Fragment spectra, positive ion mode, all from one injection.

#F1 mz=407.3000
123.0802 116 C8H11O+
140.1430 98 C9H18N+
149.0594 137 C9H9O2+
156.1384 107 C9H18NO+
222.1235 126 C11H16N3O2+ (C11H23NO lost)
305.1696 95
307.1847 399
322.1758 110
323.1797 149
390.2748 999 C22H36N3O3+ (NH3 lost)
Result: Ion formula probably C22H39N4O3+. (p = 0.81). Retention 9.3 min.

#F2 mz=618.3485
101.0598 88 C5H9O2+
111.0442 271 C6H7O2+
129.0546 335 C6H9O3+
147.0652 77 C6H11O4+
183.1015 314 C10H15O3+
201.1121 999 C10H17O4+
255.1591 176 C14H23O4+
311.1488 59 C16H23O6+
329.1596 141 C16H25O7+
401.2170 239 C20H33O8+
Result: Likely (AA-BD)3 cyclic, O=C1CCCCC(=O)OCCCCOC(=O)CCCCC(=O)OCCCCOC(=O)CCCCC(=O)OCCCCO1 (C30H48O12, [M+NH4]+). (p = 0.82). Retention 9.3 min.
Possible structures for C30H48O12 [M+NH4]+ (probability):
  0.82 (AA-BD)3 cyclic, O=C1CCCCC(=O)OCCCCOC(=O)CCCCC(=O)OCCCCOC(=O)CCCCC(=O)OCCCCO1
  0.18 none of these

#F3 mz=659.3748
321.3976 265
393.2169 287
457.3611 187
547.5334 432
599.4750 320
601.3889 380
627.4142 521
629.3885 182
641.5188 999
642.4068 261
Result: The ion is C32H55N2O12+. Another ion of the same compound would help confirm this. Much of the strong signal is not assigned to this ion. Retention 9.3 min.

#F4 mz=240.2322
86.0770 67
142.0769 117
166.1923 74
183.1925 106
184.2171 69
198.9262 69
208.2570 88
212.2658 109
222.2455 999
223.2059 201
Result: Ion formula probably C15H30NO+. Much of the strong signal is not assigned to this ion. Retention 9.4 min.

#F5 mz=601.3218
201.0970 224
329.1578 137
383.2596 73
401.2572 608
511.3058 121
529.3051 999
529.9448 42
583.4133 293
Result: The ion is C30H49O12+. A better scan would help confirm this. Retention 9.4 min.

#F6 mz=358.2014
135.0804 64 C9H11O+
161.0960 194 C11H13O+ (C10H15NO3 lost)
191.1067 999 C12H15O2+ (C9H13NO2 lost)
302.1866 41
Result: Likely Bisphenol A diglycidyl ether, CC(C)(c1ccc(OCC2CO2)cc1)c1ccc(OCC2CO2)cc1 (C21H24O4, [M+NH4]+). (p = 0.90). Retention 9.5 min.
Possible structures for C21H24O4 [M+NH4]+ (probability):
  0.90 Bisphenol A diglycidyl ether, CC(C)(c1ccc(OCC2CO2)cc1)c1ccc(OCC2CO2)cc1
  0.10 none of these

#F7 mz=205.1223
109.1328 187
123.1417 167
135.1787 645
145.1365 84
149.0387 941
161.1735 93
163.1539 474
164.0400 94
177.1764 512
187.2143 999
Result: The ion is C13H17O2+. A better scan would help confirm this. Much of the strong signal is not assigned to this ion. Retention 9.5 min.

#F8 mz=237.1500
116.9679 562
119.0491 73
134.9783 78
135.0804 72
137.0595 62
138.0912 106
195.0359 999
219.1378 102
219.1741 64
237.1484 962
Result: Likely formula C14H20O3 ([M+H]+, ion C14H21O3+). Retention 9.5 min.

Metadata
Organism or sample type: Homo sapiens
Acquired on: LTQ Orbitrap Velos
Time: 0 h
Material: primary human airway epithelial cells
Method: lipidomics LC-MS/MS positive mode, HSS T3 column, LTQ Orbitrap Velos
Treatment: icMERS-CoV infection
Project: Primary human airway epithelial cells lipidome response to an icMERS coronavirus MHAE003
